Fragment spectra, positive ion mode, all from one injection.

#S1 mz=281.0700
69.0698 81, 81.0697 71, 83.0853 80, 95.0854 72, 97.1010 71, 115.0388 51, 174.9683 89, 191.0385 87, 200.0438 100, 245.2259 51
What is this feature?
By mass alone: 115.0388 C5H7O3+, 97.1010 C7H13+, 95.0854 C7H11+, 83.0853 C6H11+, 81.0697 C6H9+, 69.0698 C5H9+. No formula scored well. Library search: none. Observed at 19 s.

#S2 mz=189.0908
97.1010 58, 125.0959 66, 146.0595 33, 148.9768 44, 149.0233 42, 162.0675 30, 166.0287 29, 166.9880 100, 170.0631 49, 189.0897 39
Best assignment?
Ion formula C12H13O2+; adduct and structure open. Possibly formed in the source. Observed at 41 s.

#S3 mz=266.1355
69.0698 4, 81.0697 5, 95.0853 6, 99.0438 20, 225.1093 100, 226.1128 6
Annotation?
Ion C12H21NNaO4+, likely [M+Na]+ of C12H21NO4; structure open. Another ion of the same compound would help confirm this. Confidence 0.73. Observed at 108 s.
Peak assignments: 225.1093 C10H18NaO4+ | 99.0438 C5H7O2+ | 95.0853 C7H11+ | 81.0697 C6H9+ | 69.0698 C5H9+

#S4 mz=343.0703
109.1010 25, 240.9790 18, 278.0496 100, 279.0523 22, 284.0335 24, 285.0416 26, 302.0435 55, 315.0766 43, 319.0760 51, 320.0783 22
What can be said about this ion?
Mass differences fit CO to 315.0766. By mass alone: 109.1010 C8H13+. No formula scored well. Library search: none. Observed at 108 s.

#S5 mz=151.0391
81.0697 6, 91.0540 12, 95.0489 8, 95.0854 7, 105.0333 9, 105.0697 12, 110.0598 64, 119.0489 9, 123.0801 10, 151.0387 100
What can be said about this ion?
Best ion formula, uncertain: C8H7O3+. Another ion of the same compound would help confirm this. Observed at 122 s.

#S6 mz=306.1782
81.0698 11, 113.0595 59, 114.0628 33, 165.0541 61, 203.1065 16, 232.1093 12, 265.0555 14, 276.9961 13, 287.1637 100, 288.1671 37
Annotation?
By mass alone: 113.0595 C6H9O2+, 81.0698 C6H9+. No formula scored well. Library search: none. Observed at 123 s.

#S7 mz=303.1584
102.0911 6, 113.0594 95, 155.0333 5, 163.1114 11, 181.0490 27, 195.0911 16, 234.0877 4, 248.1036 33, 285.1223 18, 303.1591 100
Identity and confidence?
Ion C18H23O4+, likely [M+H]+ of C18H22O4; structure open. Confidence 0.86. Observed at 123 s.
Peak assignments: 303.1591 precursor | 248.1036 C14H16O4+• | 181.0490 C9H9O4+ | 163.1114 C11H15O+ | 155.0333 C7H7O4+ | 113.0594 C6H9O2+
Candidates for C18H22O4 [M+H]+, with the chance of each: Solanapyrone A, COc1cc(C2C(C)C=CC3CCCCC32)oc(=O)c1C=O 0.15 | prosolanapyrone III, CC=CC=CCCCCC=Cc1cc(OC)c(C=O)c(=O)o1 0.10 | C=C1CCC(=C(C)C)CC1CC1=C(O)C(=O)C(OC)=CC1=O 0.04 | other 0.71

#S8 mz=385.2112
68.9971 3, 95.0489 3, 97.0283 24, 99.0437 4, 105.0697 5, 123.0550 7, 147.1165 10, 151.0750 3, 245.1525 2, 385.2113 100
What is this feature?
Best ion formula, uncertain: C22H29N2O4+. Confidence 0.78. Observed at 182 s.
Peak assignments: 385.2113 precursor | 245.1525 C16H21O2+ | 151.0750 C9H11O2+ | 147.1165 C11H15+ | 123.0550 C6H7N2O+ | 105.0697 C8H9+ | 99.0437 C5H7O2+ | 97.0283 C5H5O2+ | 95.0489 C6H7O+ | 68.9971 C3HO2+

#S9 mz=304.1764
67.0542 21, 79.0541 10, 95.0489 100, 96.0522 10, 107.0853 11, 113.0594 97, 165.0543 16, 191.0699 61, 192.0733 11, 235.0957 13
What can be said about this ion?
By mass alone: 113.0594 C6H9O2+, 107.0853 C8H11+, 95.0489 C6H7O+, 79.0541 C6H7+, 67.0542 C5H7+. No formula scored well. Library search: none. Observed at 206 s.

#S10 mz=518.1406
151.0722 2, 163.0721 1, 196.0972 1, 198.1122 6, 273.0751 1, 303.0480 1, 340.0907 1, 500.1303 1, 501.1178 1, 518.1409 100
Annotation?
Best ion formula, uncertain: C26H25NNaO9+. Another ion of the same compound would help confirm this. Confidence 0.84. Observed at 215 s.
Peak assignments: 518.1409 precursor | 500.1303 C26H23NNaO8+ | 340.0907 C17H17NaO6+• | 303.0480 C13H12NaO7+ | 273.0751 C15H13O5+ | 198.1122 C10H16NO3+ | 196.0972 C10H14NO3+ | 163.0721 C8H12NaO2+ | 151.0722 C7H12NaO2+

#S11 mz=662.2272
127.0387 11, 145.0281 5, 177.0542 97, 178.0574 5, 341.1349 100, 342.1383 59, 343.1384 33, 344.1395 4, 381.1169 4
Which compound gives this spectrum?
Ion formula C28H40NO17+; adduct and structure open. Likely class: Carboxylic acids and derivatives. Confidence 1.00. Observed at 222 s.
Peak assignments: 381.1169 C18H21O9+ | 342.1383 C12H24NO10+ | 177.0542 C10H9O3+ | 145.0281 C9H5O2+ | 127.0387 C6H7O3+

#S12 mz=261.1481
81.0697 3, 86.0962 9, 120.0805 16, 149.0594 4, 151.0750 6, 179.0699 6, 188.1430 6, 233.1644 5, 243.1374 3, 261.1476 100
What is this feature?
Mass differences fit H2O to 243.1374. By mass alone: 86.0962 C5H12N+, 81.0697 C6H9+. No formula scored well. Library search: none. Observed at 232 s.

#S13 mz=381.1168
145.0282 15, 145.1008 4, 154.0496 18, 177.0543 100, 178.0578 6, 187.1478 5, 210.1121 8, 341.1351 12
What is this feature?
Best ion formula, uncertain: C18H21O9+. Confidence 0.61. Observed at 244 s.
Peak assignments: 187.1478 C14H19+ | 177.0543 C10H9O3+ | 145.1008 C11H13+ | 145.0282 C9H5O2+

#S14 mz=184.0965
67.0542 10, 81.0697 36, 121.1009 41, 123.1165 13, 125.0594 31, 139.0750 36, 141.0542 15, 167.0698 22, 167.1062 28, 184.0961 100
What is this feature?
Ion C9H14NO3+, likely [M+H]+ of C9H13NO3; structure open. Confidence 0.92. Observed at 265 s.
Peak assignments: 184.0961 precursor | 167.0698 C9H11O3+ | 141.0542 C7H9O3+ | 139.0750 C8H11O2+ | 125.0594 C7H9O2+ | 81.0697 C6H9+ | 67.0542 C5H7+
Candidates for C9H13NO3 [M+H]+, with the chance of each: 3-Aipta, CC(=O)C1=C(O)C(C(C)C)NC1=O 0.20 | other 0.80

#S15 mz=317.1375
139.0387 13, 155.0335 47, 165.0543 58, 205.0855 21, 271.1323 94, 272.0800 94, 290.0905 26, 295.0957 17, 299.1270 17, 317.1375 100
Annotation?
Ion C18H21O5+, likely [M+H]+ of C18H20O5; structure open. Confidence 0.82. Observed at 271 s.
Peak assignments: 317.1375 precursor | 299.1270 C18H19O4+ | 271.1323 C17H19O3+ | 205.0855 C12H13O3+ | 165.0543 C9H9O3+ | 155.0335 C7H7O4+ | 139.0387 C7H7O3+

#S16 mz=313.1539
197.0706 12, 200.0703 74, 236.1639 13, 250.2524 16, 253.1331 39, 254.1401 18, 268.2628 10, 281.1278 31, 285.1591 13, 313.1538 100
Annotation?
Best ion formula, uncertain: C18H21N2O3+. Confidence 0.77. Observed at 293 s.
Peak assignments: 313.1538 precursor | 285.1591 C17H21N2O2+ | 281.1278 C17H17N2O2+ | 254.1401 C16H18N2O+• | 253.1331 C16H17N2O+ | 200.0703 C12H10NO2+ | 197.0706 C12H9N2O+

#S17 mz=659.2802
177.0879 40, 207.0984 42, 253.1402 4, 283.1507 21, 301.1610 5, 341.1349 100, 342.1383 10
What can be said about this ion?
Formula candidates: C36H44NaO10+ (score 0.27, explains 94%). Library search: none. Observed at 339 s.

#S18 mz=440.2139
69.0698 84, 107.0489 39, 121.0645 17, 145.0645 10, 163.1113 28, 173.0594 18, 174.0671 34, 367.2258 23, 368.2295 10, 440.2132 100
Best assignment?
Ion C26H31O6+, likely [M+H]+ of C26H30O6; structure open. The selected precursor is its M+1 isotope peak. Confidence 0.79. Observed at 358 s.

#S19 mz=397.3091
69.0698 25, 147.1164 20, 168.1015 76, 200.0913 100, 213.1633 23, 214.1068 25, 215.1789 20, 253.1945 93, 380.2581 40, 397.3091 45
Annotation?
Ion formula C27H41O2+; adduct and structure open. Confidence 0.99. Observed at 369 s.
Peak assignments: 397.3091 precursor | 253.1945 C19H25+ | 215.1789 C16H23+ | 213.1633 C16H21+ | 147.1164 C11H15+ | 69.0698 C5H9+
Candidates, with the chance of each: diosgenin, CC1CCC2(OC1)OC1CC3C4CC=C5CC(O)CCC5(C)C4CCC3(C)C1C2C as [M+H-H2O]+ 0.24 | Spirosta-3,5-diene, CC1CCC2(OC1)OC1CC3C4CC=C5C=CCCC5(C)C4CCC3(C)C1C2C as [M+H]+ 0.07 | C=C1C2CC3C(CCC4CC(O)CCC43C)C2CC2OC3(CCC(C)CO3)C(C)C12 as [M+H-H2O]+ 0.04 | Chlorogenin, CC1CCC2(OC1)OC1CC3C4CC(O)C5CC(O)CCC5(C)C4CCC3(C)C1C2C as [M+H-2H2O]+ 0.04 | other 0.61

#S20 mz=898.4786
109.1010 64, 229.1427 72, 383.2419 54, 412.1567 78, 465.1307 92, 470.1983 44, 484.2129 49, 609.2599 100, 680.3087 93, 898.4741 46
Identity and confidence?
By mass alone: 109.1010 C8H13+. No formula scored well. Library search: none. Observed at 396 s.

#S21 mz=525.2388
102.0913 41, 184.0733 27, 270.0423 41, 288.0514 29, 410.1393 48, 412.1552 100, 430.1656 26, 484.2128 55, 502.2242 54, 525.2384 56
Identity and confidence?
By mass alone: 102.0913 C5H12NO+. No formula scored well. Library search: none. Observed at 401 s.

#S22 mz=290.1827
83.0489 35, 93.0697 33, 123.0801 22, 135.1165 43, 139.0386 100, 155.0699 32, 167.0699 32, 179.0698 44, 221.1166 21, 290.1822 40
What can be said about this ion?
Best ion formula, uncertain: C18H25O3+. The selected precursor is its M+1 isotope peak. Confidence 0.64. Observed at 423 s.

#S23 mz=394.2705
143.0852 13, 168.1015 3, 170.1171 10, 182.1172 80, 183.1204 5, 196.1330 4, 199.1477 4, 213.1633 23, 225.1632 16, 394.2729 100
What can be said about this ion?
Best ion formula, uncertain: C26H36NO2+. Confidence 0.64. Observed at 440 s.
Peak assignments: 394.2729 precursor | 225.1632 C17H21+ | 213.1633 C16H21+ | 199.1477 C15H19+ | 196.1330 C11H18NO2+ | 182.1172 C10H16NO2+ | 170.1171 C9H16NO2+ | 168.1015 C9H14NO2+ | 143.0852 C11H11+

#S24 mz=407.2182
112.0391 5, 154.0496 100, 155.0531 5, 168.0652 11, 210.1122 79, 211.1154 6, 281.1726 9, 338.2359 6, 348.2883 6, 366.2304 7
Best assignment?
Ion formula C24H32NaO4+; adduct and structure open. Another ion of the same compound would help confirm this. Some main peaks are unassigned, so the spectrum may be mixed. Observed at 484 s.

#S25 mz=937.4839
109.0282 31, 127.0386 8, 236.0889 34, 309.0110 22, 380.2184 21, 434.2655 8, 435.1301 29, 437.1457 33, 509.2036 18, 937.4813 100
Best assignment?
By mass alone: 127.0386 C6H7O3+, 109.0282 C6H5O2+. No formula scored well. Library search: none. Observed at 485 s.

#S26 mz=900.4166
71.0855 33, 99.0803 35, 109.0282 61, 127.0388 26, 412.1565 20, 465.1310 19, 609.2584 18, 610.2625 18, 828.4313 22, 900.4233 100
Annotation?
By mass alone: 127.0388 C6H7O3+, 109.0282 C6H5O2+, 99.0803 C6H11O+, 71.0855 C5H11+. No formula scored well. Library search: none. Observed at 487 s.

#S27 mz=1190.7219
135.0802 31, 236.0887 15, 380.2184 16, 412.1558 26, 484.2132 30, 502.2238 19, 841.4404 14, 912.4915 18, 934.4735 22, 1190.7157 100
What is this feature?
By mass alone: 135.0802 C9H11O+. No formula scored well. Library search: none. Observed at 507 s.

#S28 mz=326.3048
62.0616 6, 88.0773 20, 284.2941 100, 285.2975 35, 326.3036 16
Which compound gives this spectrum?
Ion formula C20H40NO2+; adduct and structure open. This scan alone may not settle the call. Confidence 0.98. Observed at 509 s.
Peak assignments: 326.3036 precursor | 284.2941 C18H38NO+

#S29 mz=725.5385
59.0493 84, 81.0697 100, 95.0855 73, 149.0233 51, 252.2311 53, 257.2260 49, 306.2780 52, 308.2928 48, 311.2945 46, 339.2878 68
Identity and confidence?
By mass alone: 95.0855 C7H11+, 81.0697 C6H9+, 59.0493 C3H7O+. No formula scored well. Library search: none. Observed at 555 s.

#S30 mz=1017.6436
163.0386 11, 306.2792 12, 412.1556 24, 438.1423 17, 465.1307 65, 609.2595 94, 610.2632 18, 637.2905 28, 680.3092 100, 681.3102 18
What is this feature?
No formula scored well. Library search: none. Observed at 558 s.

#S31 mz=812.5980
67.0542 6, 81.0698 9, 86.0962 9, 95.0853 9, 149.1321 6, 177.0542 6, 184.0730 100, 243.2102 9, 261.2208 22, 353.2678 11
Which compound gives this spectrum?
By mass alone: 149.1321 C11H17+, 95.0853 C7H11+, 86.0962 C5H12N+, 81.0698 C6H9+, 67.0542 C5H7+. No formula scored well. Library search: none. Observed at 573 s.

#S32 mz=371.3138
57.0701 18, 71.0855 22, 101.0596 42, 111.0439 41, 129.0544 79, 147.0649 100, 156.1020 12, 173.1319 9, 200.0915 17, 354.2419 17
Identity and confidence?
Likely Di(2-ethylhexyl) adipate, CCCCC(CC)COC(=O)CCCCC(=O)OCC(CC)CCCC (C22H42O4, [M+H]+). Likely class: Fatty Acyls. Confidence 0.86. Observed at 574 s.
Peak assignments: 173.1319 C13H17+ | 147.0649 C6H11O4+ | 129.0544 C6H9O3+ | 111.0439 C6H7O2+ | 101.0596 C5H9O2+ | 71.0855 C5H11+ | 57.0701 C4H9+ from *CCCC
Candidates for C22H42O4 [M+H]+, with the chance of each: Di(2-ethylhexyl) adipate, CCCCC(CC)COC(=O)CCCCC(=O)OCC(CC)CCCC 0.86 | other 0.14

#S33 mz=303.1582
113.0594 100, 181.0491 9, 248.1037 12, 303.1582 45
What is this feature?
Ion C18H23O4+, likely [M+H]+ of C18H22O4; structure open. Confidence 0.85. Observed at 601 s.
Peak assignments: 303.1582 precursor | 248.1037 C14H16O4+• | 181.0491 C9H9O4+ | 113.0594 C6H9O2+
Candidates for C18H22O4 [M+H]+, with the chance of each: Solanapyrone A, COc1cc(C2C(C)C=CC3CCCCC32)oc(=O)c1C=O 0.15 | prosolanapyrone III, CC=CC=CCCCCC=Cc1cc(OC)c(C=O)c(=O)o1 0.10 | C=C1CCC(=C(C)C)CC1CC1=C(O)C(=O)C(OC)=CC1=O 0.04 | other 0.71

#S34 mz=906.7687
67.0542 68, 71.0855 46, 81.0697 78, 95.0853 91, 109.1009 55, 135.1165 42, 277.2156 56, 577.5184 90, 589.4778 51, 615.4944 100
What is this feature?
Ion formula C55H104NO8+; adduct and structure open. Likely class: Glycerolipids. Confidence 0.93. Observed at 660 s.
Peak assignments: 577.5184 C37H69O4+ | 277.2156 C18H29O2+ | 135.1165 C10H15+ | 109.1009 C8H13+ | 95.0853 C7H11+ | 81.0697 C6H9+ | 71.0855 C5H11+ | 67.0542 C5H7+

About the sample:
Mass spectrometer: Q Exactive
Run type: blank
Method: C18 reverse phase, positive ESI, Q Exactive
Data set: Chemical and Genetic Fungal Diversity
Tags: LCMS, ALTERNARIA
